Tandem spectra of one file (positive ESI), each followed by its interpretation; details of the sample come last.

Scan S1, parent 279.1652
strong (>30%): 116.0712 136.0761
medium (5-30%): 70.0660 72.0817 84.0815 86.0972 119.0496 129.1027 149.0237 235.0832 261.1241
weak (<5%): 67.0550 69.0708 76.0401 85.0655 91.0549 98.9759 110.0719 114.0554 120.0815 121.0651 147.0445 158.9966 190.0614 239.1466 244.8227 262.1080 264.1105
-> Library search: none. No confident formula. Fragments with one fitting formula: 129.1027 C6H13N2O+, 116.0712 C5H10NO2+, 86.0972 C5H12N+, 84.0815 C5H10N+. Commonly read as 84.0815 (lysine or pipecolate immonium), though other structures fit. Elutes at 3.7 min.

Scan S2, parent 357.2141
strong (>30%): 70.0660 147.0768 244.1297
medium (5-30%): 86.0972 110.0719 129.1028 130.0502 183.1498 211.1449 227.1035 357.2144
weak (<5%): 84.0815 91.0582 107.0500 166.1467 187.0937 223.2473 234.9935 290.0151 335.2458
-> Fragment formulas: 244.1297 C10H18N3O4+, 183.1498 C10H19N2O+, 147.0768 C5H11N2O3+, 129.1028 C6H13N2O+, 86.0972 C5H12N+, 70.0660 C4H8N+. [M+H]+ of C16H28N4O5; a weak lead is Ile-Pro-Gln, CCC(C)C(N)C(=O)N1CCCC1C(=O)NC(CCC(N)=O)C(=O)O or something close to it. Elutes at 3.3 min.
Candidates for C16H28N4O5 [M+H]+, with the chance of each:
- Ile-Pro-Gln, CCC(C)C(N)C(=O)N1CCCC1C(=O)NC(CCC(N)=O)C(=O)O, p=0.38
- Leu-Pro-Gln, CC(C)CC(N)C(=O)N1CCCC1C(=O)NC(CCC(N)=O)C(=O)O, p=0.20
- none of these, p=0.42

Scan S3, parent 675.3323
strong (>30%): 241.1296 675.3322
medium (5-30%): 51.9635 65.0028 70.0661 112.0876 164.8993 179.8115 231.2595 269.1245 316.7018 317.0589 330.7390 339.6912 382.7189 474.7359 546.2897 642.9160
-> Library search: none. No confident formula. Mass differences fit C5H7NO3 to 546.2897. Fragments with one fitting formula: 112.0876 C5H10N3+. Elutes at 3.6 min.

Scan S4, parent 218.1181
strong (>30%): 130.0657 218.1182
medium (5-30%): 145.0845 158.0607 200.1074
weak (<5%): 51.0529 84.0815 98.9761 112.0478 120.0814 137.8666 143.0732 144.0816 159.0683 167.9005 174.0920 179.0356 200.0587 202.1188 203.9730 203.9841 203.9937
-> Likely formula C13H15NO2 ([M+H]+, ion C13H16NO2+). Likely class: Indoles and derivatives. Elutes at 3.5 min.

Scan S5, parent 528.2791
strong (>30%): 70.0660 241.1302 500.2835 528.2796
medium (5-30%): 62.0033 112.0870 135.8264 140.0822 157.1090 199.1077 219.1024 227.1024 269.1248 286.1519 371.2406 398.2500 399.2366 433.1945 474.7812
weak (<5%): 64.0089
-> Peaks explained: 500.2835 C21H38N7O7+, 241.1302 C10H17N4O3+, 70.0660 C4H8N+. Ion formula probably C22H38N7O8+. Elutes at 3.6 min.

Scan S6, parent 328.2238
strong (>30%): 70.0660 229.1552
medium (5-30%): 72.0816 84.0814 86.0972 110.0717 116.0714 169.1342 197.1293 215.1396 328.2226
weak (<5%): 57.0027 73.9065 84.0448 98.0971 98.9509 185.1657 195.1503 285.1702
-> Assigned ions: 229.1552 C11H21N2O3+, 215.1396 C10H19N2O3+, 197.1293 C10H17N2O2+, 169.1342 C9H17N2O+, 72.0816 C4H10N+, 70.0660 C4H8N+. [M+H]+ of C16H29N3O4; a weak lead is Diprotin B, CC(C)CC(NC(=O)C1CCCN1C(=O)C(N)C(C)C)C(=O)O or something close to it. Elutes at 3.4 min.
Candidates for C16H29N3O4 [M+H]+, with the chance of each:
- Diprotin B, CC(C)CC(NC(=O)C1CCCN1C(=O)C(N)C(C)C)C(=O)O, p=0.30
- CCC(C)C(NC(=O)C1CCCN1C(=O)C(N)C(C)C)C(=O)O, p=0.11
- none of these, p=0.59

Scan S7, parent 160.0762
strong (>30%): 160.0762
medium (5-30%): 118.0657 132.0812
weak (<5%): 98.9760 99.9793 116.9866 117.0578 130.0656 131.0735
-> [M+H]+ of C10H9NO; probably Indole-3-acetaldehyde, O=CCc1c[nH]c2ccccc12 or a near isomer. Elutes at 3.4 min.
Candidates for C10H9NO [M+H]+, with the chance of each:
- Indole-3-acetaldehyde, O=CCc1c[nH]c2ccccc12, p=0.19
- none of these, p=0.81

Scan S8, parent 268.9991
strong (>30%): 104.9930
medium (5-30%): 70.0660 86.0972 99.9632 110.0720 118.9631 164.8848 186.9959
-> Reads as salt cluster ion (C6H9O6Na4+). Elutes at 3.5 min.

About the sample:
Source: Pseudomonas putida
MS platform: Q Exactive
Preparation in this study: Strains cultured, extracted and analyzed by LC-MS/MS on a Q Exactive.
Strain: 16YSM-E48
Dataset: Tiny Earth JGI strains Batch 1
Tags: Tiny Earth, JGI, Antibiotic Discovery
MassIVE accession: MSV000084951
